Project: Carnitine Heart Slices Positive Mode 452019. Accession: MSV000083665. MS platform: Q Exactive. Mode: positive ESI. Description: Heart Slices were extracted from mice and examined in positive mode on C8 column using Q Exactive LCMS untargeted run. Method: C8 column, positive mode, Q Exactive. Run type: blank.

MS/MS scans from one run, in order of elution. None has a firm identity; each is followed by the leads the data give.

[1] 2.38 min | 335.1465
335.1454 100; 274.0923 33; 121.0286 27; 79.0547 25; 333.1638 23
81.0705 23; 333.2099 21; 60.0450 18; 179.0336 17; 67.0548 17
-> Low-mass fragments fit 81.0705 C6H9+, 79.0547 C6H7+, 67.0548 C5H7+, 60.0450 C2H6NO+.

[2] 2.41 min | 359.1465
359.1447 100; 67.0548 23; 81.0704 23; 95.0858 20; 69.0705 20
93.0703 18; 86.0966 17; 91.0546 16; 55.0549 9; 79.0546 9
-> Low-mass fragments fit 95.0858 C7H11+, 93.0703 C7H9+, 91.0546 C7H7+, 86.0966 C5H12N+, 81.0704 C6H9+, 79.0546 C6H7+, 69.0705 C5H9+, 67.0548 C5H7+, 55.0549 C4H7+. Possible markers: 91.0546 (benzyl or tropylium).

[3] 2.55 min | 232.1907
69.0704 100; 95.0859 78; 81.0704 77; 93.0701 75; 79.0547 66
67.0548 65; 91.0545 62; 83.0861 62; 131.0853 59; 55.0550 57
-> Best ion formula, uncertain: C12H26NO3+.
Peak formulas, by exact mass: 55.0550 C4H7+; 67.0548 C5H7+; 69.0704 C5H9+; 79.0547 C6H7+; 81.0704 C6H9+; 83.0861 C6H11+; 91.0545 C7H7+; 93.0701 C7H9+; 95.0859 C7H11+

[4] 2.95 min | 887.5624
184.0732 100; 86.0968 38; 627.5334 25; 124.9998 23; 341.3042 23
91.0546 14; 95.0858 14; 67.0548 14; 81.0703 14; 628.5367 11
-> Low-mass fragments fit 95.0858 C7H11+, 91.0546 C7H7+, 86.0968 C5H12N+, 81.0703 C6H9+, 67.0548 C5H7+.

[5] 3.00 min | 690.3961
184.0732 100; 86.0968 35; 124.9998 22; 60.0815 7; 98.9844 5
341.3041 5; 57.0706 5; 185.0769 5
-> A weak lead: PC 26:4;O3, C34H60NO11P, [M+H]+.
Peak formulas, by exact mass: 57.0706 C4H9+; 60.0815 C3H10N+; 86.0968 C5H12N+; 98.9844 H4O4P+; 124.9998 C2H6O4P+; 184.0732 C5H15NO4P+

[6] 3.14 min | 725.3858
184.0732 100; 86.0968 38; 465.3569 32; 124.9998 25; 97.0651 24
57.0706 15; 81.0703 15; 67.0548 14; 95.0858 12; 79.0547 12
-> Low-mass fragments fit 97.0651 C6H9O+, 95.0858 C7H11+, 86.0968 C5H12N+, 81.0703 C6H9+, 79.0547 C6H7+, 67.0548 C5H7+, 57.0706 C4H9+.

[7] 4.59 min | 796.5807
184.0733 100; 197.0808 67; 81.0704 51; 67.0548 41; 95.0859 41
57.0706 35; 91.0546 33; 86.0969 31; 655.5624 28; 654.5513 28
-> Best ion formula, uncertain: C45H83NO8P+. A better scan would help confirm this.
Peak formulas, by exact mass: 57.0706 C4H9+; 67.0548 C5H7+; 81.0704 C6H9+; 86.0969 C5H12N+; 91.0546 C7H7+; 95.0859 C7H11+; 184.0733 C5H15NO4P+; 197.0808 C10H13O4+

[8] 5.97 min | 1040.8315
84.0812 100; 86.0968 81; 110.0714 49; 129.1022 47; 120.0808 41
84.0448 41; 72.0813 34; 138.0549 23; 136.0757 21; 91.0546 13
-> Low-mass fragments fit 120.0808 C8H10N+, 110.0714 C5H8N3+, 91.0546 C7H7+, 86.0968 C5H12N+, 84.0812 C5H10N+, 84.0448 C4H6NO+, 72.0813 C4H10N+. Possible markers: 120.0808 (phenylalanine immonium), 110.0714 (histidine immonium), 84.0812 (lysine or pipecolate immonium).

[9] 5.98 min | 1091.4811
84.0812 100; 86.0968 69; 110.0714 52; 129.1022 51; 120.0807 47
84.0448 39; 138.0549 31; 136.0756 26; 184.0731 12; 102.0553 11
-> Low-mass fragments fit 120.0807 C8H10N+, 110.0714 C5H8N3+, 102.0553 C4H8NO2+, 86.0968 C5H12N+, 84.0812 C5H10N+, 84.0448 C4H6NO+. Possible markers: 120.0807 (phenylalanine immonium), 110.0714 (histidine immonium), 84.0812 (lysine or pipecolate immonium).

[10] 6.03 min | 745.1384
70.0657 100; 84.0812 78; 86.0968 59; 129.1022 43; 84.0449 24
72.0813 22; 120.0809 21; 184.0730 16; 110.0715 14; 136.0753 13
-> Low-mass fragments fit 120.0809 C8H10N+, 110.0715 C5H8N3+, 86.0968 C5H12N+, 84.0812 C5H10N+, 84.0449 C4H6NO+, 72.0813 C4H10N+, 70.0657 C4H8N+. Possible markers: 120.0809 (phenylalanine immonium), 84.0812 (lysine or pipecolate immonium), 84.0449 (glutamate or glutamine fragment).

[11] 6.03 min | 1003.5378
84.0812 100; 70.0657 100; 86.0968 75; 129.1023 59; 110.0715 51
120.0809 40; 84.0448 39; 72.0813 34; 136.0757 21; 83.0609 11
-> Low-mass fragments fit 120.0809 C8H10N+, 110.0715 C5H8N3+, 86.0968 C5H12N+, 84.0812 C5H10N+, 84.0448 C4H6NO+, 83.0609 C4H7N2+, 72.0813 C4H10N+, 70.0657 C4H8N+. Possible markers: 120.0809 (phenylalanine immonium), 110.0715 (histidine immonium), 84.0812 (lysine or pipecolate immonium).

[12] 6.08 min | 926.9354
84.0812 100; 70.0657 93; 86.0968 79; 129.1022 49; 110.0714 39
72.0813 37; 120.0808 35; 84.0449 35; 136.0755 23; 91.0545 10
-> Low-mass fragments fit 120.0808 C8H10N+, 110.0714 C5H8N3+, 91.0545 C7H7+, 86.0968 C5H12N+, 84.0812 C5H10N+, 84.0449 C4H6NO+, 72.0813 C4H10N+, 70.0657 C4H8N+. Possible markers: 120.0808 (phenylalanine immonium), 110.0714 (histidine immonium), 84.0812 (lysine or pipecolate immonium).

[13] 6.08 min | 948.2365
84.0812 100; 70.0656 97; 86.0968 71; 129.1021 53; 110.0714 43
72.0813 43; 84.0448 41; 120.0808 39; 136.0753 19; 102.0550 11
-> Low-mass fragments fit 120.0808 C8H10N+, 110.0714 C5H8N3+, 102.0550 C4H8NO2+, 86.0968 C5H12N+, 84.0812 C5H10N+, 84.0448 C4H6NO+, 72.0813 C4H10N+, 70.0656 C4H8N+. Possible markers: 120.0808 (phenylalanine immonium), 110.0714 (histidine immonium), 84.0812 (lysine or pipecolate immonium).

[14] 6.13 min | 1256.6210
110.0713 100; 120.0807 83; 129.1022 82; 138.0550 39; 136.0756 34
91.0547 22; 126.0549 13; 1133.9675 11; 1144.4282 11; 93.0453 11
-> Low-mass fragments fit 120.0807 C8H10N+, 110.0713 C5H8N3+, 93.0453 C5H5N2+, 91.0547 C7H7+. Possible markers: 120.0807 (phenylalanine immonium), 110.0713 (histidine immonium), 91.0547 (benzyl or tropylium).

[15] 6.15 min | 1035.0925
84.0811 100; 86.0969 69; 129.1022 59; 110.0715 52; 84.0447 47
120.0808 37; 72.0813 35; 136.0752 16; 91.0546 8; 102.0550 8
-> Low-mass fragments fit 120.0808 C8H10N+, 110.0715 C5H8N3+, 102.0550 C4H8NO2+, 91.0546 C7H7+, 86.0969 C5H12N+, 84.0811 C5H10N+, 84.0447 C4H6NO+, 72.0813 C4H10N+. Possible markers: 120.0808 (phenylalanine immonium), 110.0715 (histidine immonium), 86.0969 (leucine or isoleucine immonium).
